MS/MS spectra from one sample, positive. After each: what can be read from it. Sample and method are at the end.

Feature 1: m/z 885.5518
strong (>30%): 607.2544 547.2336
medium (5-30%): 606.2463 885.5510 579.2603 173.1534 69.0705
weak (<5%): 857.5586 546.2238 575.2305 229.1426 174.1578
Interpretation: [M+H]+ of C55H72N4O6; a weak lead is Pheophytin-b, C=Cc1c(C)c2cc3nc(c4c5[nH]c(cc6nc(cc1[nH]2)C(C=O)=C6CC)c(C)c5C(=O)C4C(=O)OC)C(CCC(=O)OCC=C(C)CCCC(C)CCCC(C)CCCC(C)C)C3C or something close to it. Class: Tetrapyrroles and derivatives. Confidence 0.67. It comes off at 7.6 min.
Annotated peaks: 69.0705: C5H9+; 173.1534: C10H21O2+; 547.2336: C33H31N4O4+; 579.2603: C34H35N4O5+; 606.2463: C35H34N4O6+•; 607.2544: C35H35N4O6+; 857.5586: C54H73N4O5+ (loss of CO); 885.5510: C55H73N4O6+ (precursor)
Possible structures for C55H72N4O6 [M+H]+ (probability): Pheophytin-b, C=Cc1c(C)c2cc3nc(c4c5[nH]c(cc6nc(cc1[nH]2)C(C=O)=C6CC)c(C)c5C(=O)C4C(=O)OC)C(CCC(=O)OCC=C(C)CCCC(C)CCCC(C)CCCC(C)C)C3C, p=0.67; none of these, p=0.33

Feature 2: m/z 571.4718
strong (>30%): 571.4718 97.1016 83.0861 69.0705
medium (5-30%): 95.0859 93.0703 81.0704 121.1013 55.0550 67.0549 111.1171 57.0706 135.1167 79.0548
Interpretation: Tentative composition C37H63O4+. It comes off at 7.8 min.
Annotated peaks: 55.0550: C4H7+; 57.0706: C4H9+; 67.0549: C5H7+; 69.0705: C5H9+; 79.0548: C6H7+; 81.0704: C6H9+; 83.0861: C6H11+; 93.0703: C7H9+; 95.0859: C7H11+; 97.1016: C7H13+; 111.1171: C8H15+; 121.1013: C9H13+; 135.1167: C10H15+; 571.4718: C37H63O4+ (precursor)

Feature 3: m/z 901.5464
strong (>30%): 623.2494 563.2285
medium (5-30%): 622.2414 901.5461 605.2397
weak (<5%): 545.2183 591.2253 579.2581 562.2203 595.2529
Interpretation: [M+H]+ of C55H72N4O7; a weak lead is C=CC1=C(C)C2=NC1=CC1=NC(=C(CC)C1=CO)C=c1[nH]c3c(c1C)C(=O)C(O)(C(=O)OC)C=3C1=NC(=C2)C(C)C1CCC(=O)OCC=C(C)CCCC(C)CCCC(C)CCCC(C)C or something close to it. Confidence 0.51. It comes off at 7.8 min.
Annotated peaks: 545.2183: C33H29N4O4+; 563.2285: C33H31N4O5+; 605.2397: C35H33N4O6+; 622.2414: C35H34N4O7+•; 623.2494: C35H35N4O7+; 901.5461: C55H73N4O7+ (precursor)
Possible structures for C55H72N4O7 [M+H]+ (probability): C=CC1=C(C)C2=NC1=CC1=NC(=C(CC)C1=CO)C=c1[nH]c3c(c1C)C(=O)C(O)(C(=O)OC)C=3C1=NC(=C2)C(C)C1CCC(=O)OCC=C(C)CCCC(C)CCCC(C)CCCC(C)C, p=0.51; none of these, p=0.49

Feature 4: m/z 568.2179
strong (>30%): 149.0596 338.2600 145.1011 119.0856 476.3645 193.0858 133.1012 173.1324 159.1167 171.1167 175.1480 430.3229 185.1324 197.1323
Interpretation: C30H34NO10+; most likely C30H30O10 as [M+NH4]+. No structure assigned. This scan alone may not settle the call. Confidence 0.73. It comes off at 8.0 min.
Annotated peaks: 119.0856: C9H11+; 133.1012: C10H13+; 145.1011: C11H13+; 149.0596: C9H9O2+; 159.1167: C12H15+; 171.1167: C13H15+; 173.1324: C13H17+; 175.1480: C13H19+; 185.1324: C14H17+; 193.0858: C11H13O3+; 197.1323: C15H17+
Possible structures for C30H30O10 [M+NH4]+ (probability): O=C(OCCOCCOC(=O)c1ccccc1C(=O)OCCOCCOC(=O)c1ccccc1)c1ccccc1 (in silico), p=0.11; none of these, p=0.89

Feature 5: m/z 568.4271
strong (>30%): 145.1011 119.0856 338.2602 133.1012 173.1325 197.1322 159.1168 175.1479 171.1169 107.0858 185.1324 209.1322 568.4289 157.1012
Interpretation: Fragments with one fitting formula: 173.1325 C13H17+, 171.1169 C13H15+, 159.1168 C12H15+, 157.1012 C12H13+, 145.1011 C11H13+, 133.1012 C10H13+, 119.0856 C9H11+, 107.0858 C8H11+. Ranked ion formulas (unconfirmed): C36H59NO2P+, score 0.12. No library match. It comes off at 8.0 min.

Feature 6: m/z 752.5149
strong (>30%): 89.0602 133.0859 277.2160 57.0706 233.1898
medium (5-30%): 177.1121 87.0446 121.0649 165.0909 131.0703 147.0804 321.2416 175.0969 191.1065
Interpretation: Likely CC(C)(C)CC(C)(C)c1ccc(OCCOCCOCCOCCOCCOCCOCCOCCOCCOCCOCCOCCO)cc1 (C38H70O13, [M+NH4]+). Confidence 0.74. It comes off at 8.1 min.
Annotated peaks: 57.0706: C4H9+ from *C(C)(C)C; 87.0446: C4H7O2+; 89.0602: C4H9O2+ from *CCOCCO; 121.0649: C8H9O+; 131.0703: C6H11O3+; 133.0859: C6H13O3+ from *CCOCCOCCO; 147.0804: C10H11O+; 165.0909: C10H13O2+; 175.0969: C8H15O4+; 177.1121: C8H17O4+ from *CCOCCOCCOCCO; 191.1065: C12H15O2+; 233.1898: C16H25O+ from *CCOc1ccc(C(C)(C)CC(C)(C)C)cc1; 277.2160: C18H29O2+ from *CCOCCOc1ccc(C(C)(C)CC(C)(C)C)cc1; 321.2416: C20H33O3+ from *CCOCCOCCOc1ccc(C(C)(C)CC(C)(C)C)cc1
Possible structures for C38H70O13 [M+NH4]+ (probability): CC(C)(C)CC(C)(C)c1ccc(OCCOCCOCCOCCOCCOCCOCCOCCOCCOCCOCCOCCO)cc1, p=0.74; CCCCCCCCc1ccc(OCCOCCOCCOCCOCCOCCOCCOCCOCCOCCOCCOCCO)cc1, p=0.04; none of these, p=0.22

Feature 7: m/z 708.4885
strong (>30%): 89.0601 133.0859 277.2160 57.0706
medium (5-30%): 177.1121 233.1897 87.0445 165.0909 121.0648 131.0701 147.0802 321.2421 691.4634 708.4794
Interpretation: Tentatively Octoxynol-11, CC(C)(C)CC(C)(C)c1ccc(OCCOCCOCCOCCOCCOCCOCCOCCOCCOCCOCCO)cc1 (C36H66O12, [M+NH4]+). Confidence 0.57. It comes off at 8.1 min.
Annotated peaks: 57.0706: C4H9+; 87.0445: C4H7O2+; 89.0601: C4H9O2+; 121.0648: C8H9O+; 131.0701: C6H11O3+; 133.0859: C6H13O3+; 147.0802: C10H11O+; 165.0909: C10H13O2+; 177.1121: C8H17O4+; 233.1897: C16H25O+; 277.2160: C18H29O2+; 321.2421: C20H33O3+; 691.4634: C36H67O12+ (loss of NH3)
Possible structures for C36H66O12 [M+NH4]+ (probability): Octoxynol-11, CC(C)(C)CC(C)(C)c1ccc(OCCOCCOCCOCCOCCOCCOCCOCCOCCOCCOCCO)cc1, p=0.57; CCCCCCCCc1ccc(OCCOCCOCCOCCOCCOCCOCCOCCOCCOCCOCCO)cc1, p=0.08; none of these, p=0.35

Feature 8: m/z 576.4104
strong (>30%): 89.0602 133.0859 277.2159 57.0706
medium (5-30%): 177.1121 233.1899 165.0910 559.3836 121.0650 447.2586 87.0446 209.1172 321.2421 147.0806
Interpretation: Tentatively Anapoe-X-114, CC(C)(C)CC(C)(C)c1ccc(OCCOCCOCCOCCOCCOCCOCCOCCO)cc1 (C30H54O9, [M+NH4]+). Confidence 0.54. It comes off at 8.2 min.
Annotated peaks: 57.0706: C4H9+; 87.0446: C4H7O2+; 89.0602: C4H9O2+; 121.0650: C8H9O+; 133.0859: C6H13O3+; 147.0806: C10H11O+; 165.0910: C10H13O2+; 177.1121: C8H17O4+; 209.1172: C12H17O3+; 233.1899: C16H25O+; 277.2159: C18H29O2+; 447.2586: C22H39O9+; 559.3836: C30H55O9+ (loss of NH3)
Possible structures for C30H54O9 [M+NH4]+ (probability): Anapoe-X-114, CC(C)(C)CC(C)(C)c1ccc(OCCOCCOCCOCCOCCOCCOCCOCCO)cc1, p=0.54; CCCCCCCCc1ccc(OCCOCCOCCOCCOCCOCCOCCOCCO)cc1, p=0.11; none of these, p=0.35

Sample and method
Species: Calathea
Instrument: Orbitrap Fusion
Run details: setting: botanical garden, adult live plants; material: stem
Dataset: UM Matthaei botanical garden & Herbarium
Keywords: Plant peptides
